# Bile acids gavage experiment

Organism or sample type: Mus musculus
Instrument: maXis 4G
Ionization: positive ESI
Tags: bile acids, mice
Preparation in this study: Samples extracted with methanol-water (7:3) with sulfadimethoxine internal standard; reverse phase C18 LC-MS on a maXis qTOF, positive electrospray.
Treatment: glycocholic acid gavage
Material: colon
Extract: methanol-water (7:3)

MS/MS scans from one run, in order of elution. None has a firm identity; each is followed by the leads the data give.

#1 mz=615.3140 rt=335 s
[202.0820, 33] [C7H12N3O4+]; [208.0598, 8] [C10H10NO4+]; [313.1511, 100]; [314.1570, 15]; [325.1478, 54] [C12H22N4NaO5+]; [337.2513, 11]; [462.2673, 29] [C32H34N2O+•]; [463.2711, 10]; [490.2244, 13] [C29H32NO6+ (loss of C4H12N3Na)]; [615.3173, 25] [precursor]
ID: [M+Na]+ of C33H44N4O6; best candidate, uncertain: Urobilinogen, CCC1=C(C)C(Cc2[nH]c(Cc3[nH]c(CC4NC(=O)C(C)=C4CC)c(C)c3CCC(=O)O)c(CCC(=O)O)c2C)NC1=O. This scan alone may not settle the call. Confidence 0.69.
Possible structures for C33H44N4O6 [M+Na]+ (probability): Urobilinogen, CCC1=C(C)C(Cc2[nH]c(Cc3[nH]c(CC4NC(=O)C(C)=C4CC)c(C)c3CCC(=O)O)c(CCC(=O)O)c2C)NC1=O (0.69) | CCC1=C(C)C(Cc2[nH]c(Cc3[nH]c(CC4NC(=O)C(CC)=C4C)c(C)c3CCC(=O)O)c(CCC(=O)O)c2C)NC1=O (0.07) | other (0.24)

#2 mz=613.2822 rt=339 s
[146.0575, 7]; [202.0828, 59]; [313.1491, 100]; [314.1534, 7]; [315.1646, 9] [C12H27O9+]; [325.1502, 41]; [327.1672, 9] [C14H31O4S2+]; [337.2511, 14]; [462.2651, 19]; [463.2636, 12]
ID: C26H49N2O10S2+; most likely C26H45NO10S2 as [M+NH4]+. No structure assigned. This scan alone may not settle the call. Confidence 0.75.
Possible structures for C26H45NO10S2 [M+NH4]+ (probability): 3-Sulfocholyltaurine, CC(CCC(=O)NCCS(=O)(=O)O)C1CCC2C3C(O)CC4CC(OS(=O)(=O)O)CCC4(C)C3CC(O)C12C (0.20) | CC(CCC(=O)NCCS(=O)(=O)O)C1CCC2C3C(OS(=O)(=O)O)CC4CC(O)CCC4(C)C3CC(O)C12C (0.10) | other (0.70)

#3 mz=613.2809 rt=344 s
[162.0545, 38] [C9H8NO2+]; [202.0822, 17]; [208.0597, 100] [C10H10NO4+]; [313.1570, 38] [C15H25N2O3S+]; [319.2378, 17] [C19H31N2O2+]; [325.1534, 22] [C19H21N2O3+]; [337.2498, 38] [C19H33N2O3+]; [462.2622, 72]; [463.2678, 34]; [480.2702, 22]
ID: Tentatively 3-Sulfocholyltaurine, CC(CCC(=O)NCCS(=O)(=O)O)C1CCC2C3C(O)CC4CC(OS(=O)(=O)O)CCC4(C)C3CC(O)C12C or a related isomer (C26H45NO10S2, [M+NH4]+). This scan alone may not settle the call. Confidence 0.51.
Possible structures for C26H45NO10S2 [M+NH4]+ (probability): 3-Sulfocholyltaurine, CC(CCC(=O)NCCS(=O)(=O)O)C1CCC2C3C(O)CC4CC(OS(=O)(=O)O)CCC4(C)C3CC(O)C12C (0.22) | CC(CCC(=O)NCCS(=O)(=O)O)C1CCC2C3C(OS(=O)(=O)O)CC4CC(O)CCC4(C)C3CC(O)C12C (0.11) | other (0.67)
